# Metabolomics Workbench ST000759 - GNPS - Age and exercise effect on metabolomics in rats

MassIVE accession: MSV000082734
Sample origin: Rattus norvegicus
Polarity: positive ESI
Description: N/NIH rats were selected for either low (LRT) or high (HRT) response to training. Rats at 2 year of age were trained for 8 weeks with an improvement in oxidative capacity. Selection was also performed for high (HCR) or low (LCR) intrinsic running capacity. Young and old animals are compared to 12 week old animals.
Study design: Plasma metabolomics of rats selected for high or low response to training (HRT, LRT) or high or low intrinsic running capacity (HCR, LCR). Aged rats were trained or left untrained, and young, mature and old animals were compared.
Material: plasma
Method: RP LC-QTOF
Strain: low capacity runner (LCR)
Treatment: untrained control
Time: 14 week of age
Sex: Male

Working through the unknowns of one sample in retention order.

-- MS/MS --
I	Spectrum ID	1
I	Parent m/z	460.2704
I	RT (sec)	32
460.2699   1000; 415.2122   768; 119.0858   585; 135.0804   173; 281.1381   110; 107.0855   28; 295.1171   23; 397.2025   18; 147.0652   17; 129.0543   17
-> Tentative composition C26H38NO6+.
Fragment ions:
- 460.2699 C26H38NO6+ (precursor)
- 415.2122 C24H31O6+
- 281.1381 C15H21O5+
- 135.0804 C9H11O+
- 119.0858 C9H11+

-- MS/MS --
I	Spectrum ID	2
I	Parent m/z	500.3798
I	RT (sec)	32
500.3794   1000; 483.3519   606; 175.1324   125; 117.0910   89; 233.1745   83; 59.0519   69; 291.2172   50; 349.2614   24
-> Tentatively PPG (8), CC(O)COC(C)COC(C)COC(C)COC(C)COC(C)COC(C)COC(C)CO or a related isomer (C24H50O9, [M+NH4]+). Class: Organooxygen compounds.
Fragment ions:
- 500.3794 C24H54NO9+ (precursor)
- 483.3519 C24H51O9+
- 233.1745 C12H25O4+
- 175.1324 C9H19O3+
- 117.0910 C6H13O2+
Chance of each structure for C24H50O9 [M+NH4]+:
- PPG (8), CC(O)COC(C)COC(C)COC(C)COC(C)COC(C)COC(C)COC(C)CO (20%)
- CC(O)COC(C)COC(C)COC(C)COCC(C)OCC(C)OCC(C)OCC(C)O (7%)
- OCCCOCCCOCCCOCCCOCCCOCCCOCCCOCCCO (6%)
- not listed (67%)

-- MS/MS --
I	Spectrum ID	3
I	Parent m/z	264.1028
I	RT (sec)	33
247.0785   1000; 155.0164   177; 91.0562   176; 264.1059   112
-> Tentative formulas, best first: C14H15FNO3+, score 0.17. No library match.

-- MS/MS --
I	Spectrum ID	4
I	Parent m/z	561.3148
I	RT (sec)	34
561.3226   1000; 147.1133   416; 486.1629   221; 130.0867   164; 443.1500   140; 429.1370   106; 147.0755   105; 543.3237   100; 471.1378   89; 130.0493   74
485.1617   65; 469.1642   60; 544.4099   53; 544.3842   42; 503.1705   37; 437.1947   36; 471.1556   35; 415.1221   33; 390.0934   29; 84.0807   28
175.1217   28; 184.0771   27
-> By mass alone: 147.0755 C5H11N2O3+, 84.0807 C5H10N+. No formula scored well. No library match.

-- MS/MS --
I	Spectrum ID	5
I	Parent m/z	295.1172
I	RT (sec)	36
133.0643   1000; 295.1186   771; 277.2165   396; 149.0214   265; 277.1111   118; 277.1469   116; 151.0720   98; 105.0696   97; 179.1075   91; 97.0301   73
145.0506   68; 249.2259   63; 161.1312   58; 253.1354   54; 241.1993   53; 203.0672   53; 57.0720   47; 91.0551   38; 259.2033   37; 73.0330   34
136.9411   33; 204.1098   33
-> Precursor loses C6H10O5 to 133.0643. By mass alone: 105.0696 C8H9+. No formula scored well. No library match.

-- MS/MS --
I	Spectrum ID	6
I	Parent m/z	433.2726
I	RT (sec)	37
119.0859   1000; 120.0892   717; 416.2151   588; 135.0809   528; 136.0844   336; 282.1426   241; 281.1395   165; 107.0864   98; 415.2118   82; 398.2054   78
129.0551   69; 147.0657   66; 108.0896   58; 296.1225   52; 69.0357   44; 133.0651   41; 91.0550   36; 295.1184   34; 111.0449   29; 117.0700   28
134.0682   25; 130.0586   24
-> By mass alone: 119.0859 C9H11+, 107.0864 C8H11+. No formula scored well. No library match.

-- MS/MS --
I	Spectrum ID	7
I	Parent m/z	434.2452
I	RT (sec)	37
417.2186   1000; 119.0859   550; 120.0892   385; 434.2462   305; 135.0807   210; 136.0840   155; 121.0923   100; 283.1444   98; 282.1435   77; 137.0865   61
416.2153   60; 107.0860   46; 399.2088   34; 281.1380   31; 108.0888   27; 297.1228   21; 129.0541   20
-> Tentative composition C26H32N3O3+. This scan alone may not settle the call.
Fragment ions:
- 434.2462 C26H32N3O3+ (precursor)
- 417.2186 C26H29N2O3+
- 283.1444 C17H19N2O2+
- 135.0807 C9H11O+
- 119.0859 C9H11+
- 107.0860 C8H11+

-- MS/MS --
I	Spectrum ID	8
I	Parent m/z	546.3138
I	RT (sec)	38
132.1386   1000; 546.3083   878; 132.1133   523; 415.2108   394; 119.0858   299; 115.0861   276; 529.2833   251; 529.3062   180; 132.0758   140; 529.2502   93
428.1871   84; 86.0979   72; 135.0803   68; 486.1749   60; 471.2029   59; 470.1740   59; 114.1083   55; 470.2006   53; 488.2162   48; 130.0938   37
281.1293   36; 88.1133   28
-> By mass alone: 132.1386 C7H18NO+, 132.1133 C5H14N3O+, 119.0858 C9H11+, 115.0861 C5H11N2O+. No formula scored well. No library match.

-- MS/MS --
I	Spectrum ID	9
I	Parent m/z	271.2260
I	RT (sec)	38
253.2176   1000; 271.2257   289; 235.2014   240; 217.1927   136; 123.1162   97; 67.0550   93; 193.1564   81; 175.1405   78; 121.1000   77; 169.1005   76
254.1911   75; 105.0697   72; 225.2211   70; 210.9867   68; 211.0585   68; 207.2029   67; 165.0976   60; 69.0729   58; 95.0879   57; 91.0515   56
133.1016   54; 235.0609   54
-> Likely formula C16H30O3 ([M+H]+, ion C16H31O3+).
Fragment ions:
- 271.2257 C16H31O3+ (precursor)
- 253.2176 C16H29O2+
- 225.2211 C15H29O+
- 133.1016 C10H13+
- 123.1162 C9H15+
- 105.0697 C8H9+
- 67.0550 C5H7+
Chance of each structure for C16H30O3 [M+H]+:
- 8-Oxohexadecanoic acid, CCCCCCCCC(=O)CCCCCCC(=O)O (16%)
- 3-dodecyl-5-hydroxyoxolan-2-one, CCCCCCCCCCCCC1CC(O)OC1=O (3%)
- 3-oxopalmitic acid, CCCCCCCCCCCCCC(=O)CC(=O)O (3%)
- not listed (78%)

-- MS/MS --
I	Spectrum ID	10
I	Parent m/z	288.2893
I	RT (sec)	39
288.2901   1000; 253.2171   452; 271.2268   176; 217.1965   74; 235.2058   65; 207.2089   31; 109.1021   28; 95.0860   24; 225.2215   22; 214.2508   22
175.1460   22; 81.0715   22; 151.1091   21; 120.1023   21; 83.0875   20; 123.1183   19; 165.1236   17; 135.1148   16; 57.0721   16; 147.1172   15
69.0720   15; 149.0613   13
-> No formula scored well. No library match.

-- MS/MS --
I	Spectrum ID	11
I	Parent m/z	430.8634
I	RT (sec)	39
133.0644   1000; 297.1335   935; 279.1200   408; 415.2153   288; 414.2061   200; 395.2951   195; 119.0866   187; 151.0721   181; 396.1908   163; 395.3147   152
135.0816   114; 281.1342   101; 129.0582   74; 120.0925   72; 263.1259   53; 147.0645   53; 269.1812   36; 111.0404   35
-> By mass alone: 135.0816 C9H11O+, 119.0866 C9H11+. No formula scored well. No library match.

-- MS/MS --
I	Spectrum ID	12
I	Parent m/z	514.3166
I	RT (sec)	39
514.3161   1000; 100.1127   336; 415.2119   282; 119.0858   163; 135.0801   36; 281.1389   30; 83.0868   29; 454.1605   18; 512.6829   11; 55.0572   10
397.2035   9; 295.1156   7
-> By mass alone: 119.0858 C9H11+, 100.1127 C6H14N+, 83.0868 C6H11+. Tentative formulas, best first: C30H44NO6+, score 0.49. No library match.

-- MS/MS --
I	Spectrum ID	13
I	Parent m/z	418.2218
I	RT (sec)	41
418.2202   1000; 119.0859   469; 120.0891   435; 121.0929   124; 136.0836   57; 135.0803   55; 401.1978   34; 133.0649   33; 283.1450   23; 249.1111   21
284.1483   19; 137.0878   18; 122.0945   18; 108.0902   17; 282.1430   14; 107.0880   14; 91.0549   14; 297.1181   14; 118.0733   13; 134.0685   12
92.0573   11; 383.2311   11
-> Tentative composition C23H32NO6+. The call may need more than this one scan.

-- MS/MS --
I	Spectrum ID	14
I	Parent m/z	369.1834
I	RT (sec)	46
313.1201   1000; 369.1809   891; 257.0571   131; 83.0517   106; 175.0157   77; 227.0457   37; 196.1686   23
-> Tentative composition C21H25N2O4+.
Fragment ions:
- 369.1809 C21H25N2O4+ (precursor)
- 313.1201 C17H17N2O4+
- 257.0571 C13H9N2O4+

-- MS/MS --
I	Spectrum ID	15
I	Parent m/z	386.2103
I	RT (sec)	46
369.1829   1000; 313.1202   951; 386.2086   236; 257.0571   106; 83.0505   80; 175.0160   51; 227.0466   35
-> Tentative composition C19H33NO5P+.
Fragment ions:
- 386.2086 C19H33NO5P+ (precursor)
- 369.1829 C19H30O5P+
- 313.1202 C15H22O5P+
- 257.0571 C11H14O5P+
- 175.0160 C6H8O4P+
- 83.0505 C5H7O+

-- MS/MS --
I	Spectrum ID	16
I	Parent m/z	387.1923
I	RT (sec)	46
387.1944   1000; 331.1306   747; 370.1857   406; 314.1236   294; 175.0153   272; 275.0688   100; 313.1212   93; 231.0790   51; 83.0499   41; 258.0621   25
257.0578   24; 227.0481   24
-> Tentative composition C21H27N2O5+. Another ion of the same compound would help confirm this.
Fragment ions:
- 387.1944 C21H27N2O5+ (precursor)
- 331.1306 C17H19N2O5+
- 83.0499 C5H7O+

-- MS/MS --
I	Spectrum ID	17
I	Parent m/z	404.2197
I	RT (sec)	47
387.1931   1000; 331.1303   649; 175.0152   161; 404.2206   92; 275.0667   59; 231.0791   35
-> Likely metal adduct ion.

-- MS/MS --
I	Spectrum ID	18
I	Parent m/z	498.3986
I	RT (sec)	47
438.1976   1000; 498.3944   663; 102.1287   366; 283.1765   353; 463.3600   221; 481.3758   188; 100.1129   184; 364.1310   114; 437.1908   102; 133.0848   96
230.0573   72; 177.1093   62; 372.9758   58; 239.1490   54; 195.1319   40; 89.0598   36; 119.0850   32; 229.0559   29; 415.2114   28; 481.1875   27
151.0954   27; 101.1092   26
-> Tentative composition C25H56NO8+. The call may need more than this one scan.
Fragment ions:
- 481.3758 C25H53O8+
- 463.3600 C25H51O7+
- 283.1765 C12H27O7+
- 239.1490 C10H23O6+
- 133.0848 C6H13O3+

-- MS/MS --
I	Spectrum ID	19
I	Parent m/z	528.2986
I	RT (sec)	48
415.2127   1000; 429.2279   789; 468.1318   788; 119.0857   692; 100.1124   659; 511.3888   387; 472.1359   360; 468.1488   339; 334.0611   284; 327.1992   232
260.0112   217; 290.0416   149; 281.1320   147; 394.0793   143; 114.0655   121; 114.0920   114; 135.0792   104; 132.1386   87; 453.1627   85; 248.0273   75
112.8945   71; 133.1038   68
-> By mass alone: 132.1386 C7H18NO+, 119.0857 C9H11+, 114.0655 C4H8N3O+, 100.1124 C6H14N+. No formula scored well. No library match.

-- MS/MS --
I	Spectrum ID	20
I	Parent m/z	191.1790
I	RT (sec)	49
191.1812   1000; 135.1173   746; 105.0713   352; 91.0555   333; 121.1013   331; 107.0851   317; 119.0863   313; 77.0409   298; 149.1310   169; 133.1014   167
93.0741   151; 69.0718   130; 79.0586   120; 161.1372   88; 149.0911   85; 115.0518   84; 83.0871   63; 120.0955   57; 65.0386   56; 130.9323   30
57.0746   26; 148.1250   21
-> The ion is C14H23+. This scan alone may not settle the call.
Fragment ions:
- 191.1812 C14H23+ (precursor)
- 135.1173 C10H15+
- 133.1014 C10H13+
- 121.1013 C9H13+
- 119.0863 C9H11+
- 107.0851 C8H11+
- 91.0555 C7H7+
- 65.0386 C5H5+

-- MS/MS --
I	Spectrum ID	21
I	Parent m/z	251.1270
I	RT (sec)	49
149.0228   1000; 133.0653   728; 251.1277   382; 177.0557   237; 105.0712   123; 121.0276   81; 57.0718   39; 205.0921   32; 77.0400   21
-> Likely formula C14H18O4 ([M+H]+, ion C14H19O4+).
Fragment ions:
- 251.1277 C14H19O4+ (precursor)
- 177.0557 C10H9O3+
- 149.0228 C8H5O3+
- 133.0653 C9H9O+
- 121.0276 C7H5O2+
- 105.0712 C8H9+

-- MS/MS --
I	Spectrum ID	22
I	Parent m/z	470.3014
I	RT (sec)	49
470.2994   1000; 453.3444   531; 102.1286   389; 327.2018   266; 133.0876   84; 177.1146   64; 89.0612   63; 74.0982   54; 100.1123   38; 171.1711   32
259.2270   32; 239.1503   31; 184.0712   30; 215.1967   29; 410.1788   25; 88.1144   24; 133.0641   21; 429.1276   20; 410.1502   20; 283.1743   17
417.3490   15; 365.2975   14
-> By mass alone: 102.1286 C6H16N+, 100.1123 C6H14N+. No formula scored well. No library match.
